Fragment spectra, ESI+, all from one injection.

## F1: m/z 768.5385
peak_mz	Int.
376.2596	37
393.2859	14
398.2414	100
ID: Ion formula probably C42H70N7O6+. Another ion of the same compound would help confirm this. (p = 0.50). Eluted at 9.6 min.

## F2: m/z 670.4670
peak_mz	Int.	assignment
83.0866	5	C6H11+
95.0851	7	C7H11+
119.0854	100	C9H11+
135.0803	17	C9H11O+
385.2933	25	C22H41O5+
519.3659	31	C31H51O6+ (C9H13NO lost)
653.4424	23	C40H61O7+ (NH3 lost)
ID: Ion formula probably C40H64NO7+. (p = 0.52). Eluted at 19.3 min.

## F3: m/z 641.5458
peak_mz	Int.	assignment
70.0652	22	C4H8N+
115.0865	100	C5H11N2O+
133.0972	8	C5H13N2O2+
159.0760	6	C6H11N2O3+
333.2901	5	C21H37N2O+
352.2842	14	C21H38NO3+
641.5447	55	C37H73N2O6+ precursor
ID: Ion C37H73N2O6+, likely [M+H]+ of C37H72N2O6; structure open. Likely class: Carboxylic acids and derivatives. (p = 0.82). Eluted at 20.0 min.

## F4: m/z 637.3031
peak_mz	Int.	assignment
83.0489	5	C5H7O+
147.1161	21	C11H15+
163.0150	4	C5H8O4P+
239.0457	12
295.1089	5
337.0228	84
338.0263	10
393.0856	65	C15H23O8P2+
469.1172	11	C21H27O8P2+ (C12H24 lost)
525.1799	26	C25H35O8P2+ (C8H16 lost)
581.2427	35	C29H43O8P2+ (C4H8 lost)
637.3052	100	C33H51O8P2+ precursor
ID: Ion formula probably C33H51O8P2+. This scan alone may not settle the call. (p = 0.78). Eluted at 15.8 min.

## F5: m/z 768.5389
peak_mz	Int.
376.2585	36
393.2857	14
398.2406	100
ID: Ion formula probably C42H70N7O6+. Another ion of the same compound would help confirm this. (p = 0.55). Eluted at 9.6 min.

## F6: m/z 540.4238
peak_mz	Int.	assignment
81.0700	19	C6H9+
95.0854	4	C7H11+
102.0911	60	C5H12NO+
283.2632	91	C18H35O2+
340.3213	90	C21H42NO2+
540.4253	100	C31H58NO6+ precursor
ID: Ion formula probably C31H58NO6+. (p = 0.63). Eluted at 14.0 min.
Ranked candidates: COC1CC2C(=O)OCC3C(CCC4(C)C(C(C)C(OC)C(OC)C(C)C(C)C)CCC34)C2(C)CC1O as [M+NH4]+ (0.07); CC12CCC3C(CCC4CC(OCOCC(N)CCCOCO)CCC43C)C1CCC2CCCCOCO as [M+H]+ (0.04); something else (0.89)

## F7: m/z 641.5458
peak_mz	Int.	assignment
70.0655	19	C4H8N+
115.0867	100	C5H11N2O+
133.0974	6	C5H13N2O2+
159.0769	5	C6H11N2O3+
333.2903	4	C21H37N2O+
352.2845	16	C21H38NO3+
641.5464	74	C37H73N2O6+ precursor
ID: Ion C37H73N2O6+, likely [M+H]+ of C37H72N2O6; structure open. Likely class: Carboxylic acids and derivatives. (p = 0.82). Eluted at 19.9 min.

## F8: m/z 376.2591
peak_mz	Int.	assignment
126.0543	3	C6H8NO2+
209.1283	14	C11H17N2O2+ (C10H17NO lost)
292.2011	16	C16H26N3O2+ (C5H8O lost)
302.1860	14	C17H24N3O2+ (C4H10O lost)
376.2588	100	C21H34N3O3+ precursor
ID: Ion C21H34N3O3+, likely [M+H]+ of C21H33N3O3; structure open. (p = 0.85). Eluted at 9.7 min.
Ranked candidates for C21H33N3O3 [M+H]+: CC(C)(C)C(=O)Nc1cc(NC(=O)C(C)(C)C)cc(NC(=O)C(C)(C)C)c1 (0.45); N-[3,5-bis(2-methylbutanoylamino)phenyl]-2-methylbutanamide, CCC(C)C(=O)Nc1cc(NC(=O)C(C)CC)cc(NC(=O)C(C)CC)c1 (0.07); CC(C)(C)C(=O)Nc1ccc(NC(=O)C(C)(C)C)c(NC(=O)C(C)(C)C)c1 (0.04); N-[3,5-bis(3-methylbutanoylamino)phenyl]-3-methylbutanamide, CC(C)CC(=O)Nc1cc(NC(=O)CC(C)C)cc(NC(=O)CC(C)C)c1 (0.04); something else (0.40)

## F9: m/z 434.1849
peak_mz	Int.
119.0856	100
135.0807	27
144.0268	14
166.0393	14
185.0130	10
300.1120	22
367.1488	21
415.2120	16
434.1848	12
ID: Low-mass fragments fit 119.0856 C9H11+. No confident formula. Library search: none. Eluted at 10.2 min.

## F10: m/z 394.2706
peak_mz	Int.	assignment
209.1295	9	C11H17N2O2+ (C10H19NO2 lost)
275.1764	10	C16H23N2O2+ (C5H13NO2 lost)
292.2025	16	C16H26N3O2+ (C5H10O2 lost)
302.1862	25
376.2599	100	C21H34N3O3+ (H2O lost)
ID: Ion C21H36N3O4+, likely [M+H]+ of C21H35N3O4; structure open. (p = 0.79). Eluted at 9.6 min.
Ranked candidates for C21H35N3O4 [M+H]+: CC(C)(C)C(=O)NCC1OC(Cc2cc(CN3CCCCC3)on2)CCC1O (in silico) (0.10); something else (0.90)

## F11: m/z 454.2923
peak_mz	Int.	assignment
71.0854	4	C5H11+
95.0850	6	C7H11+
282.2786	16	C18H36NO+ (C3H9O6P lost)
313.2739	100	C19H37O3+ (C2H8NO4P lost)
454.2920	29	C21H45NO7P+ precursor
ID: Tentatively the lipid LPE 16:0 (C21H44NO7P, [M+H]+). (p = 0.52). Eluted at 11.7 min.

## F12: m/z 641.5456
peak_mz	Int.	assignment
70.0654	21	C4H8N+
115.0866	100	C5H11N2O+
133.0971	8	C5H13N2O2+
159.0763	4	C6H11N2O3+
352.2855	14	C21H38NO3+
641.5456	77	C37H73N2O6+ precursor
ID: Ion C37H73N2O6+, likely [M+H]+ of C37H72N2O6; structure open. Likely class: Carboxylic acids and derivatives. (p = 0.82). Eluted at 20.0 min.

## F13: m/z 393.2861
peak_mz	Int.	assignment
209.1282	9	C11H17N2O2+ (C10H20N2O lost)
292.2039	13	C16H26N3O2+ (C5H11NO lost)
302.1870	22
376.2591	100	C21H34N3O3+ (NH3 lost)
ID: Tentatively CC(C)(C)C(=O)Nc1cc(NC(=O)C(C)(C)C)cc(NC(=O)C(C)(C)C)c1 (C21H33N3O3, [M+NH4]+). Likely class: Benzene and substituted derivatives. (p = 0.65). Eluted at 9.5 min.
Ranked candidates for C21H33N3O3 [M+NH4]+: CC(C)(C)C(=O)Nc1cc(NC(=O)C(C)(C)C)cc(NC(=O)C(C)(C)C)c1 (0.65); N-[3,5-bis(2-methylbutanoylamino)phenyl]-2-methylbutanamide, CCC(C)C(=O)Nc1cc(NC(=O)C(C)CC)cc(NC(=O)C(C)CC)c1 (0.05); something else (0.30)

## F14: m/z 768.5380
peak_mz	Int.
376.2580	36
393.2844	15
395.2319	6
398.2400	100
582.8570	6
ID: Ion formula probably C42H70N7O6+. Another ion of the same compound would help confirm this. (p = 0.53). Eluted at 9.6 min.

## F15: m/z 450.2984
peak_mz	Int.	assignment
81.0696	11	C6H9+
95.0856	8	C7H11+
106.0648	31	C7H8N+
119.0854	8	C9H11+
121.1007	9	C9H13+
134.0596	100	C8H8NO+
145.0906	6
147.1165	11	C11H15+
150.0546	76	C8H8NO2+
160.1132	9	C11H14N+
174.0906	9	C11H12NO+
188.1061	7	C12H14NO+
432.2897	41	C29H38NO2+ (H2O lost)
450.3002	66	C29H40NO3+ precursor
ID: Ion formula probably C29H40NO3+. (p = 0.70). Eluted at 13.2 min.

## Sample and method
Species: Burkholderia multivorans
Instrument: impact II
Preparation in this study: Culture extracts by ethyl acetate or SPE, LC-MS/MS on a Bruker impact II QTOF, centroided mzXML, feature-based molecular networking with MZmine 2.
This injection: medium: LB; treatment: untreated control; extract: ethyl acetate; time: 24 h; strain: CF1
Project: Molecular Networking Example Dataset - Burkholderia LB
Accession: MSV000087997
